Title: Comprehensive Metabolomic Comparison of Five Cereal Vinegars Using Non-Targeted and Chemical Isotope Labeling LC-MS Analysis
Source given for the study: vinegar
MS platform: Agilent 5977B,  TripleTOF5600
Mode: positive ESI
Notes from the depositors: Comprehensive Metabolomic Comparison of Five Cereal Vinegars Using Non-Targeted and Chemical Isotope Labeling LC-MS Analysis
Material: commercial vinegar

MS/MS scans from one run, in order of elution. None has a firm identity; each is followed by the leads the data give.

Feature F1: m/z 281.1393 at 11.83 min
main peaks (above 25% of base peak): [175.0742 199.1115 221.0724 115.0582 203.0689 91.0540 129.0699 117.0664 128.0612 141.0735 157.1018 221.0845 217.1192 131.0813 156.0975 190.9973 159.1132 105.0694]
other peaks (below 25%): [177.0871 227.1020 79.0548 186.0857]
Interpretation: Low-mass fragments fit 157.1018 C12H13+, 131.0813 C5H11N2O2+, 129.0699 C10H9+, 91.0540 C7H7+, 79.0548 C6H7+. Ranked ion formulas (unconfirmed): C16H17N4O+ 0.27. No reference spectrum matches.

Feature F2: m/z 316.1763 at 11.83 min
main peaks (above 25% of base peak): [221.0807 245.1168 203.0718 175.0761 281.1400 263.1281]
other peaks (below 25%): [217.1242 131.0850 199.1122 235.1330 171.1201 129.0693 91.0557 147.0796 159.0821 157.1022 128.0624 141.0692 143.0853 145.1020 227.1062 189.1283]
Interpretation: [M+NH4]+ of C15H22O6; a weak lead is Hydroheptilidic-acid, CC(C)C1CCC2(O)COC(=O)C2C1C=C(CO)C(=O)O or something close to it.
Assigned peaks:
- 281.1400 C15H21O5+ (H2O + NH3 lost)
- 263.1281 C15H19O4+ (2 H2O + NH3 lost)
- 245.1168 C15H17O3+ (H9NO3 lost)
- 235.1330 C14H19O3+ (CH7NO3 lost)
- 227.1062 C15H15O2+ (H11NO4 lost)
- 221.0807 C12H13O4+ (C3H13NO2 lost)
- 217.1242 C14H17O2+ (CH9NO4 lost)
- 203.0718 C12H11O3+
- 199.1122 C14H15O+
- 189.1283 C13H17O+
- 157.1022 C12H13+
- 147.0796 C10H11O+
- 145.1020 C11H13+
- 143.0853 C11H11+
- 141.0692 C11H9+
- 131.0850 C10H11+
- 129.0693 C10H9+
Possible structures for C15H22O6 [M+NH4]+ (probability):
- 29% Hydroheptilidic-acid, CC(C)C1CCC2(O)COC(=O)C2C1C=C(CO)C(=O)O
- 12% CC(C)C1CCC(O)(CO)C2C(=O)OCC(C(=O)O)=CC12
- 59% other

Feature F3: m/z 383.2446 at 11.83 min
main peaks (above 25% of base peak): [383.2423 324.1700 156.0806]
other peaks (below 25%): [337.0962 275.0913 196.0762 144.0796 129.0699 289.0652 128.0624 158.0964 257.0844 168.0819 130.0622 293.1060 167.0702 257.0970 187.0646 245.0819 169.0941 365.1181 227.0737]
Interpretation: Low-mass fragments fit 158.0964 C11H12N+, 156.0806 C11H10N+, 129.0699 C10H9+. Ranked ion formulas (unconfirmed): C22H31N4O2+ 0.09. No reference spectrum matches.

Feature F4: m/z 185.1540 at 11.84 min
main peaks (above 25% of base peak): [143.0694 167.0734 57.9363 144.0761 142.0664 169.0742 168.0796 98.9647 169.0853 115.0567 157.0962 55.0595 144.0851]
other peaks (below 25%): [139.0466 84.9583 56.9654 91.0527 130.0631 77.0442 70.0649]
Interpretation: Formula: undetermined. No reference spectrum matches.

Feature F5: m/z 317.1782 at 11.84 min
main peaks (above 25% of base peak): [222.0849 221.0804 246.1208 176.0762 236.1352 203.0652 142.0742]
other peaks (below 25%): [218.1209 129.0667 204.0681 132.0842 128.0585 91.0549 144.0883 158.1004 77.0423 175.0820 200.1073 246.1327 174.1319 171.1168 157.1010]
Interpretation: The ion is C15H26NO6+. What was isolated is the M+1 isotope of that ion.

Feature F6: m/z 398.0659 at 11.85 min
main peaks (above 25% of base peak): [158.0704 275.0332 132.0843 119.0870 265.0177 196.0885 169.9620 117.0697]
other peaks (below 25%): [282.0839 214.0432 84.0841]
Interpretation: Ranked ion formulas (unconfirmed): C16H17FN3O4S2+ 0.88; C15H16N3O8S+ 0.11. The first would be C16H16FN3O4S2 as [M+H]+. Under C16H17FN3O4S2+: main product ions: 214.0432 C11H8N3S+, 158.0704 C9H8N3+, 119.0870 C6H12FO+, 117.0697 C9H9+. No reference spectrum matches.

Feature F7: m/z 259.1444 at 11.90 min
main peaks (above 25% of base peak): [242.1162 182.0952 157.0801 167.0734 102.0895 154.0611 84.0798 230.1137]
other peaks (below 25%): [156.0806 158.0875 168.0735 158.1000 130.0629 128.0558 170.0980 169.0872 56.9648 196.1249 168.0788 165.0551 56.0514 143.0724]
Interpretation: Ion C15H19N2O2+, likely [M+H]+ of C15H18N2O2; structure open.

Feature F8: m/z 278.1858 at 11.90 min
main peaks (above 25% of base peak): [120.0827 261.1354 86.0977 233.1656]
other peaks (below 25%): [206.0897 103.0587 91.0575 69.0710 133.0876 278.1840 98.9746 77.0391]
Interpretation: Ion C15H24N3O2+, likely [M+H]+ of C15H23N3O2; structure open. Much of the strong signal is not assigned to this ion.

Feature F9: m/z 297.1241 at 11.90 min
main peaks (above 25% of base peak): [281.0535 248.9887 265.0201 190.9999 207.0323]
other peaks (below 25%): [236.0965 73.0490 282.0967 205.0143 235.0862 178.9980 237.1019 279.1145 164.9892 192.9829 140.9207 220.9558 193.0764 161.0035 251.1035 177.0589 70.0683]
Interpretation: Reads as siloxane background ion.

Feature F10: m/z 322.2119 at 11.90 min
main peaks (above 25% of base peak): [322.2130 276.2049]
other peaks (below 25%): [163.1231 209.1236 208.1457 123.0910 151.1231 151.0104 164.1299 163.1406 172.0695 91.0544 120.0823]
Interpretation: Low-mass fragments fit 163.1231 C10H15N2+, 151.1231 C9H15N2+. Formula: undetermined. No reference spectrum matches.

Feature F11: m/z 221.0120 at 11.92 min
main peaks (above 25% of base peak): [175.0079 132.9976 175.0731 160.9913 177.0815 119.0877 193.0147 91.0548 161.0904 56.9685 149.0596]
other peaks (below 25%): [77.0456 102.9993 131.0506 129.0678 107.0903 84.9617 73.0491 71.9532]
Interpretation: Losses from the precursor: CH2O2 to 175.0079, C2H4O2 to 160.9913. Formula: undetermined. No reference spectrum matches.

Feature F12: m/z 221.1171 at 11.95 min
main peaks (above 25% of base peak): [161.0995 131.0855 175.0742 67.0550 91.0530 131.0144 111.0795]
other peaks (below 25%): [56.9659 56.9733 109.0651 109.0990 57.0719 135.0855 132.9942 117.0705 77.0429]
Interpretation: Low-mass fragments fit 131.0855 C10H11+, 117.0705 C9H9+, 67.0550 C5H7+. Formula: undetermined. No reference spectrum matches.

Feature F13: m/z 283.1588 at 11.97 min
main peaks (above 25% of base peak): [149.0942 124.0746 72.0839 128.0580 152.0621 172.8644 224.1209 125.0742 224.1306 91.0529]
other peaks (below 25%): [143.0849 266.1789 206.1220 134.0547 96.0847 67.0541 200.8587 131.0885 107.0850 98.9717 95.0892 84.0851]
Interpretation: Low-mass fragments fit 67.0541 C5H7+. Formula: undetermined. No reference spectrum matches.

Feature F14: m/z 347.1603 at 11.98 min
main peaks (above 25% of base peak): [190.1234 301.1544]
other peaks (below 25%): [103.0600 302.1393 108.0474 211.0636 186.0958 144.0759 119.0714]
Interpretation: Losses from the precursor: CH3NO to 302.1393, CH2O2 to 301.1544. Ranked ion formulas (unconfirmed): C18H23N2O5+ 0.88. The first would be C18H22N2O5 as [M+H]+. Under C18H23N2O5+: main product ions: 302.1393 C17H20NO4+, 301.1544 C17H21N2O3+, 190.1234 C12H16NO+, 119.0714 C5H11O3+. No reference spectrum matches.

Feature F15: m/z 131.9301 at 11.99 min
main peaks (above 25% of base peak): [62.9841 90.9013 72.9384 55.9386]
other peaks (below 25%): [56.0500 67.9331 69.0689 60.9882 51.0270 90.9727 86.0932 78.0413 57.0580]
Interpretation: Reads as inorganic or metal-containing ion.

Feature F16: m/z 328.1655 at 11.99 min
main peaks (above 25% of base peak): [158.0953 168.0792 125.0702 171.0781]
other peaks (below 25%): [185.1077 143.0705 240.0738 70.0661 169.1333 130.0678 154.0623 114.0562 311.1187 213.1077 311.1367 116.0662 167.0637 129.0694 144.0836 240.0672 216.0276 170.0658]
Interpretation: Ion C18H22N3O3+, likely [M+H]+ of C18H21N3O3; structure open. Class: Harmala alkaloids.
Assigned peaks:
- 240.0672 C14H10NO3+ (C4H12N2 lost)
- 185.1077 C12H13N2+
- 169.1333 C9H17N2O+
- 168.0792 C9H12O3+•
- 154.0623 C6H8N3O2+
- 143.0705 C7H11O3+
- 129.0694 C10H9+
- 125.0702 C6H9N2O+
- 114.0562 C5H8NO2+
- 70.0661 C4H8N+
Possible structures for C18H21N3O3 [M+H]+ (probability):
- 17% CC1NC(C(=O)N2CCCC2C(=O)O)Cc2c1[nH]c1ccccc21 (in silico)
- 83% other

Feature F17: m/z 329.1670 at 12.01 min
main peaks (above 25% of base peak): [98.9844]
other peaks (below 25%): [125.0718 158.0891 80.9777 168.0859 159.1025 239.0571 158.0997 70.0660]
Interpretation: Tentative composition C18H22N3O3+. What was isolated is the M+1 isotope of that ion.

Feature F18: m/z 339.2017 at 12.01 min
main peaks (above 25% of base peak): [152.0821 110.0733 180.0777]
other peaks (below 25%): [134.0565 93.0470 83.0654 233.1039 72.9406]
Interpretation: Ranked ion formulas (unconfirmed): C16H27N4O4+ 0.14. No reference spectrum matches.

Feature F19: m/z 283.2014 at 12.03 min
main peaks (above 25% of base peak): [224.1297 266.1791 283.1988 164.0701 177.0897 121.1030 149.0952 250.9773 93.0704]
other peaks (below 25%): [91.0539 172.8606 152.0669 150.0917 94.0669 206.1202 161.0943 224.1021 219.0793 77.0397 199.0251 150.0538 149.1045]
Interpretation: Losses from the precursor: C3H9N to 224.1297. Low-mass fragments fit 93.0704 C7H9+, 91.0539 C7H7+, 77.0397 C6H5+. Formula: undetermined. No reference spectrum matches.

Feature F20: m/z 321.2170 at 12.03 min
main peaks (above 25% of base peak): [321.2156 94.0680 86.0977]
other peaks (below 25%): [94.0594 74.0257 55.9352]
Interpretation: Tentative composition C18H29N2O3+.

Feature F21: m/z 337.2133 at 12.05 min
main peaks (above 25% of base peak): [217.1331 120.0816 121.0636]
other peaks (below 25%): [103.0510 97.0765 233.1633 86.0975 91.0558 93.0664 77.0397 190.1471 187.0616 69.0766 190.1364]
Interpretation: Low-mass fragments fit 120.0816 C8H10N+, 97.0765 C5H9N2+, 86.0975 C5H12N+, 77.0397 C6H5+. Formula: undetermined. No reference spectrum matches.

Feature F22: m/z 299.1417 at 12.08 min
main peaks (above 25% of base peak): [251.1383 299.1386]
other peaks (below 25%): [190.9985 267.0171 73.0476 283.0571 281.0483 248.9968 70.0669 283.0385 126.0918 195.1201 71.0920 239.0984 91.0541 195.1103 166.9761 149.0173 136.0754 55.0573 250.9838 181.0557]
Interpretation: Losses from the precursor: CH4S to 251.1383. Low-mass fragments fit 91.0541 C7H7+. Formula: undetermined. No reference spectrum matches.
